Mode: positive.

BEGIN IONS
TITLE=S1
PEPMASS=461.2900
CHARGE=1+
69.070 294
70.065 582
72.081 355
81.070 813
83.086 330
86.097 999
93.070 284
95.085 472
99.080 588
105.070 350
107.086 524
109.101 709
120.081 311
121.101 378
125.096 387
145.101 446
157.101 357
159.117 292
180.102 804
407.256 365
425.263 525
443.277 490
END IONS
Small ions: 159.117 C12H15+, 157.101 C12H13+, 145.101 C11H13+, 120.081 C8H10N+, 109.101 C8H13+, 107.086 C8H11+, 105.070 C8H9+, 95.085 C7H11+, 93.070 C7H9+, 86.097 C5H12N+, 83.086 C6H11+, 81.070 C6H9+, 72.081 C4H10N+, 70.065 C4H8N+, 69.070 C5H9+. Commonly read as 120.081 (phenylalanine immonium), 86.097 (leucine or isoleucine immonium), 70.065 (proline immonium), though other structures fit. Formula candidates: C28H37N4O2+ 0.24. Observed at 2.7 min.

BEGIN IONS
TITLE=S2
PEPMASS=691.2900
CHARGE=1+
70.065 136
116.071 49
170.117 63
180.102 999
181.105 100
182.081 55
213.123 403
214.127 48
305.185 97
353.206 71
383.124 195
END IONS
Small ions: 70.065 C4H8N+. Observed at 2.8 min.

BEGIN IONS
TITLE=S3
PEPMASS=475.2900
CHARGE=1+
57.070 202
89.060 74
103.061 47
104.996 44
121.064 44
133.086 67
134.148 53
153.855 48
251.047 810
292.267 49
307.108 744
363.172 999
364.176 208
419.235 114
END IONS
Small ions: 89.060 C4H9O2+, 57.070 C4H9+. Observed at 6.3 min.

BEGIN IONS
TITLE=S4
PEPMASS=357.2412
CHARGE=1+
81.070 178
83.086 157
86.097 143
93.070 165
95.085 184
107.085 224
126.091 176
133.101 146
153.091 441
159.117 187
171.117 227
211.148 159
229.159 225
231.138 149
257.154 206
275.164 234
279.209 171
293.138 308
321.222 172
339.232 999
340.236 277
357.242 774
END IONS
Mass differences fit H2O to 339.232. Small ions: 171.117 C13H15+, 159.117 C12H15+, 133.101 C10H13+, 107.085 C8H11+, 95.085 C7H11+, 93.070 C7H9+, 86.097 C5H12N+, 83.086 C6H11+, 81.070 C6H9+. Observed at 3.0 min.

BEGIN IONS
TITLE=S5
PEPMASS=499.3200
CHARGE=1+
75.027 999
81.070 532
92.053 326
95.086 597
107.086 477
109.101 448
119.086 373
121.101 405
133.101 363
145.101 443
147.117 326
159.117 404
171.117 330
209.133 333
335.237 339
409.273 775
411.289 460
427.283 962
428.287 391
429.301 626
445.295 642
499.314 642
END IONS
Small ions: 171.117 C13H15+, 159.117 C12H15+, 147.117 C11H15+, 145.101 C11H13+, 133.101 C10H13+, 119.086 C9H11+, 109.101 C8H13+, 107.086 C8H11+, 95.086 C7H11+, 81.070 C6H9+. Observed at 3.2 min.

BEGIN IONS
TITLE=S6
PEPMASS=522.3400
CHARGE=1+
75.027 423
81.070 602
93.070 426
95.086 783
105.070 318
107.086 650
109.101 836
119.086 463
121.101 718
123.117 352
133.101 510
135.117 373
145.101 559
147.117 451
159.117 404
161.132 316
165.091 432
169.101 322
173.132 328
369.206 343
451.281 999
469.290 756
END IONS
Ion formula probably C27H49NNaO7+. Another ion of the same compound would help confirm this. Observed at 4.2 min.
Peaks: 81.070 C6H9+; 93.070 C7H9+; 95.086 C7H11+; 105.070 C8H9+; 107.086 C8H11+; 109.101 C8H13+; 119.086 C9H11+; 123.117 C9H15+; 133.101 C10H13+; 135.117 C10H15+; 145.101 C11H13+; 147.117 C11H15+; 159.117 C12H15+; 161.132 C12H17+; 165.091 C10H13O2+; 169.101 C13H13+; 173.132 C13H17+

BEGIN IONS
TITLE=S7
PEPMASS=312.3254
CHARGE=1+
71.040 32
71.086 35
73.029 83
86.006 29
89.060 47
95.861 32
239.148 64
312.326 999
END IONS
Ion formula probably C20H42NO+. A better scan would help confirm this. Observed at 6.1 min.

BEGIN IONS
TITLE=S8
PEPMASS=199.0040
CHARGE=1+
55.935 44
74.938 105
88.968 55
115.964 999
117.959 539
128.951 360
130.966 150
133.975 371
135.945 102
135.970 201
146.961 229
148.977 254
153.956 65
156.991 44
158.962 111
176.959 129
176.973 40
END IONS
Likely inorganic or metal-containing ion. Observed at 7.7 min.

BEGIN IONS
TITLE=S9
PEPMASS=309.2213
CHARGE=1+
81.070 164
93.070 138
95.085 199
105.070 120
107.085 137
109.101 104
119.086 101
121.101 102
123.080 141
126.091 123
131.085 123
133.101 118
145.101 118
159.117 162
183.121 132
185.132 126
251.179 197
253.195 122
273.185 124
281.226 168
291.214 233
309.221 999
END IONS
Ion formula probably C22H29O+. Another ion of the same compound would help confirm this. Observed at 3.4 min.
Peaks: 81.070 C6H9+; 93.070 C7H9+; 95.085 C7H11+; 105.070 C8H9+; 107.085 C8H11+; 109.101 C8H13+; 119.086 C9H11+; 123.080 C8H11O+; 131.085 C10H11+; 133.101 C10H13+; 145.101 C11H13+; 159.117 C12H15+; 185.132 C14H17+; 251.179 C19H23+ loss of C3H6O; 253.195 C19H25+ loss of C3H4O; 281.226 C21H29+ loss of CO; 309.221 C22H29O+ (precursor)

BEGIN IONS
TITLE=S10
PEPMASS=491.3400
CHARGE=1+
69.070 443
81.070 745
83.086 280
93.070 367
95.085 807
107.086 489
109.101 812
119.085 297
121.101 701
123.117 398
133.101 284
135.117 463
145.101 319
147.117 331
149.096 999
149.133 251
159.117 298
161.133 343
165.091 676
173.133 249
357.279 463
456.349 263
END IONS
Small ions: 173.133 C13H17+, 161.133 C12H17+, 159.117 C12H15+, 149.133 C11H17+, 147.117 C11H15+, 145.101 C11H13+, 135.117 C10H15+, 133.101 C10H13+, 123.117 C9H15+, 119.085 C9H11+, 109.101 C8H13+, 107.086 C8H11+, 95.085 C7H11+, 93.070 C7H9+, 83.086 C6H11+, 81.070 C6H9+, 69.070 C5H9+. Formula candidates: C26H51O6S+ 0.21. Observed at 4.9 min.

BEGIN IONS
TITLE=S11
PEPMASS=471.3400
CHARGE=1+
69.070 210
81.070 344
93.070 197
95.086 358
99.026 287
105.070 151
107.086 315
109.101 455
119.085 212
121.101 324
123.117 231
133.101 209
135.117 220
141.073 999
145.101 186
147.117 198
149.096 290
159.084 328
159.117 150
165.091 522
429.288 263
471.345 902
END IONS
Small ions: 159.117 C12H15+, 149.096 C10H13O+, 147.117 C11H15+, 145.101 C11H13+, 135.117 C10H15+, 133.101 C10H13+, 123.117 C9H15+, 119.085 C9H11+, 109.101 C8H13+, 107.086 C8H11+, 105.070 C8H9+, 95.086 C7H11+, 93.070 C7H9+, 81.070 C6H9+, 69.070 C5H9+. Observed at 5.2 min.

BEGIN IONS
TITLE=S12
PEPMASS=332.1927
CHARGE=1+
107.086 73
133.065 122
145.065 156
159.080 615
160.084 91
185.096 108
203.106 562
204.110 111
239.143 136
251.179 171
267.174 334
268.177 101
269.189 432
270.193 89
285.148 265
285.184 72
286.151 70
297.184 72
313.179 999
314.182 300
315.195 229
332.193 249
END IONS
[M+H]+ of C20H26O4; a weak lead is 15-Hydroxy-7-oxodehydroabietic acid, CC(C)(O)c1ccc2c(c1)C(=O)CC1C(C)(C(=O)O)CCCC21C or something close to it. Class: Prenol lipids. The selected precursor is its M+1 isotope peak. Observed at 4.0 min.

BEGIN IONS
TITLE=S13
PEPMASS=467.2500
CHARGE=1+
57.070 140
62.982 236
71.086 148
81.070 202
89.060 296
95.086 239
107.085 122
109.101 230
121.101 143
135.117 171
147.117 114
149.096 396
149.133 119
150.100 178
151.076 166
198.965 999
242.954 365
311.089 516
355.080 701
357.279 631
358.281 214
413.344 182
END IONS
Small ions: 149.133 C11H17+, 147.117 C11H15+, 135.117 C10H15+, 109.101 C8H13+, 107.085 C8H11+, 95.086 C7H11+, 89.060 C4H9O2+, 81.070 C6H9+, 71.086 C5H11+, 57.070 C4H9+. Commonly read as 89.060 (polyethylene glycol unit), though other structures fit. Observed at 5.4 min.

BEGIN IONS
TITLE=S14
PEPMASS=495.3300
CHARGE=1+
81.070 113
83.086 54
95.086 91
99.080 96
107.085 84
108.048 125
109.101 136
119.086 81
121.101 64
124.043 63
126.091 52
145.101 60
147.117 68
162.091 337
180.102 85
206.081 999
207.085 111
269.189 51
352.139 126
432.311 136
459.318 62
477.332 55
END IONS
Ion formula probably C28H47O7+. Some main peaks are unassigned, so the spectrum may be mixed. Observed at 3.1 min.

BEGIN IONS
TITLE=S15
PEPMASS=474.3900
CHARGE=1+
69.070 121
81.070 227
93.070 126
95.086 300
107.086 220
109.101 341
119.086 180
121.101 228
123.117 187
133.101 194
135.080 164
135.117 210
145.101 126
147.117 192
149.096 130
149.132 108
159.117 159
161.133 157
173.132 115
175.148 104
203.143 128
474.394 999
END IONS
Ion C30H52NO3+, likely [M+NH4]+ of C30H48O3; structure open. Class: Prenol lipids. Observed at 4.1 min.
Peaks: 69.070 C5H9+; 81.070 C6H9+; 93.070 C7H9+; 95.086 C7H11+; 107.086 C8H11+; 109.101 C8H13+; 119.086 C9H11+; 123.117 C9H15+; 133.101 C10H13+; 135.080 C9H11O+; 135.117 C10H15+; 145.101 C11H13+; 147.117 C11H15+; 149.096 C10H13O+; 149.132 C11H17+; 159.117 C12H15+; 161.133 C12H17+; 173.132 C13H17+; 175.148 C13H19+; 203.143 C14H19O+; 474.394 C30H52NO3+ (precursor)

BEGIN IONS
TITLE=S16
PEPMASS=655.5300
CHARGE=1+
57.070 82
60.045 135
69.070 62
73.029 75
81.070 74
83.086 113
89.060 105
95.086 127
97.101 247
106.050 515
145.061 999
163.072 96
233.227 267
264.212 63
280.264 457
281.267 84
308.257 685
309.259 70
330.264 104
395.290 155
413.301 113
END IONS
Ion C37H71N2O7+, likely [M+H]+ of C37H70N2O7; structure open. Observed at 6.6 min.
Peaks: 57.070 C4H9+; 60.045 C2H6NO+; 69.070 C5H9+; 73.029 C3H5O2+; 81.070 C6H9+; 83.086 C6H11+; 95.086 C7H11+; 97.101 C7H13+; 106.050 C3H8NO3+; 145.061 C5H9N2O3+; 163.072 C5H11N2O4+; 233.227 C17H29+; 280.264 C18H34NO+; 308.257 C19H34NO2+; 330.264 C18H36NO4+; 395.290 C22H39N2O4+; 413.301 C22H41N2O5+
Structure candidates for C37H70N2O7 [M+H]+, most likely first: CC(C)CCCCCCCCCCCC(=O)OC(CCCCCCCCCCCC(C)C)CC(=O)NCC(=O)NC(CO)C(=O)O 0.30; NAGlySer 15:0/17:0, CCCCCCCCCCCCCCC(=O)OC(CCCCCCCC)CCCCCCCC(=O)NCC(=O)NC(CO)C(=O)O 0.03; not listed 0.67

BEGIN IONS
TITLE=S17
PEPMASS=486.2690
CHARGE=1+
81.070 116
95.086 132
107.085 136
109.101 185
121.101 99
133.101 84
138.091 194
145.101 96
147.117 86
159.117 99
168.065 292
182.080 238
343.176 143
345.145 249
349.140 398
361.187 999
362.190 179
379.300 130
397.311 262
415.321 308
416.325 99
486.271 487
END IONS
Small ions: 159.117 C12H15+, 147.117 C11H15+, 145.101 C11H13+, 133.101 C10H13+, 109.101 C8H13+, 107.085 C8H11+, 95.086 C7H11+, 81.070 C6H9+. Observed at 3.0 min.

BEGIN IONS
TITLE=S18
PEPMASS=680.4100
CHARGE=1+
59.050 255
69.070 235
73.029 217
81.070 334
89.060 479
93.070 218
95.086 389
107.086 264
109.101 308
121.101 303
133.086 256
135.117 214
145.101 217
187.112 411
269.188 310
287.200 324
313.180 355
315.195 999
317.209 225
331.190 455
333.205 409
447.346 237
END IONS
Small ions: 145.101 C11H13+, 135.117 C10H15+, 109.101 C8H13+, 107.086 C8H11+, 95.086 C7H11+, 93.070 C7H9+, 89.060 C4H9O2+, 81.070 C6H9+, 73.029 C3H5O2+, 69.070 C5H9+, 59.050 C3H7O+. Commonly read as 89.060 (polyethylene glycol unit), though other structures fit. Observed at 5.2 min.

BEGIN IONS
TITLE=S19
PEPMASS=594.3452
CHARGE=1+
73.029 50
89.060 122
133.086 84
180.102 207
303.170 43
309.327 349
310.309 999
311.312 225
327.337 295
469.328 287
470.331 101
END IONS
Small ions: 89.060 C4H9O2+, 73.029 C3H5O2+. Observed at 5.9 min.

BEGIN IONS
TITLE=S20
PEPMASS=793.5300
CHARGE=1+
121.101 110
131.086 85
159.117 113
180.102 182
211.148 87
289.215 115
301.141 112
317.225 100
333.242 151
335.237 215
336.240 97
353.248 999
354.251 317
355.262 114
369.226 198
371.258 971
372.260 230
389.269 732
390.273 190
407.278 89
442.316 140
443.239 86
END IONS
Small ions: 159.117 C12H15+, 131.086 C10H11+. Observed at 3.7 min.

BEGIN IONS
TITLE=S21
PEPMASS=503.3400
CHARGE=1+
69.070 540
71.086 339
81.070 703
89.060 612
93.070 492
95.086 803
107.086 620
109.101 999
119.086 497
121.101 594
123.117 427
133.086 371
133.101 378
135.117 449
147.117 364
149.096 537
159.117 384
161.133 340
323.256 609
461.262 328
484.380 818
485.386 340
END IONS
Small ions: 161.133 C12H17+, 159.117 C12H15+, 147.117 C11H15+, 135.117 C10H15+, 133.101 C10H13+, 123.117 C9H15+, 119.086 C9H11+, 109.101 C8H13+, 107.086 C8H11+, 95.086 C7H11+, 93.070 C7H9+, 89.060 C4H9O2+, 81.070 C6H9+, 71.086 C5H11+, 69.070 C5H9+. Commonly read as 89.060 (polyethylene glycol unit), though other structures fit. Observed at 5.4 min.

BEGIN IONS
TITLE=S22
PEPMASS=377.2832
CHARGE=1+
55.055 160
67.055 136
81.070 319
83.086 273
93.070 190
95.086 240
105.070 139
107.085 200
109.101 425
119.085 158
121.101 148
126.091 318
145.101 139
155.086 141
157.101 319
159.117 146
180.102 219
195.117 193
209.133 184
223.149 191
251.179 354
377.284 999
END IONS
Small ions: 159.117 C12H15+, 157.101 C12H13+, 155.086 C12H11+, 145.101 C11H13+, 119.085 C9H11+, 109.101 C8H13+, 107.085 C8H11+, 105.070 C8H9+, 95.086 C7H11+, 93.070 C7H9+, 83.086 C6H11+, 81.070 C6H9+, 67.055 C5H7+, 55.055 C4H7+. Formula candidates: C19H41N2O3S+ 0.19. Observed at 2.9 min.

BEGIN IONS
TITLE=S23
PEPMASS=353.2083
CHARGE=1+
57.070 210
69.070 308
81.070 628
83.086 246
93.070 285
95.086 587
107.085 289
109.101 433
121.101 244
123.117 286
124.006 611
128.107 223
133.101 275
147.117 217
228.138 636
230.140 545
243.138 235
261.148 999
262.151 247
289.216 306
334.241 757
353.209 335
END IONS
Ion formula probably C21H30NaO3+. Observed at 4.9 min.
Peaks: 57.070 C4H9+; 69.070 C5H9+; 81.070 C6H9+; 83.086 C6H11+; 93.070 C7H9+; 95.086 C7H11+; 107.085 C8H11+; 109.101 C8H13+; 123.117 C9H15+; 133.101 C10H13+; 147.117 C11H15+; 243.138 C16H19O2+; 261.148 C16H21O3+ loss of C5H9Na; 289.216 C19H29O2+ loss of C2HNaO; 353.209 C21H30NaO3+ (precursor)
Structure candidates for C21H30O3 [M+Na]+, most likely first: 11-Hydroxy-THC, CCCCCc1cc(O)c2c(c1)OC(C)(C)C1CCC(CO)=CC21 0.23; not listed 0.77

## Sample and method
Sample origin: Rattus norvegicus
Mass spectrometer: Q Exactive
Preparation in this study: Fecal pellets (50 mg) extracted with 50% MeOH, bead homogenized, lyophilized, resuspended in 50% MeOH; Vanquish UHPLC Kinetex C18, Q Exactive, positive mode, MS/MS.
Material: feces
Data set: ONR RatStudy
Keywords: Sleep Deprivation
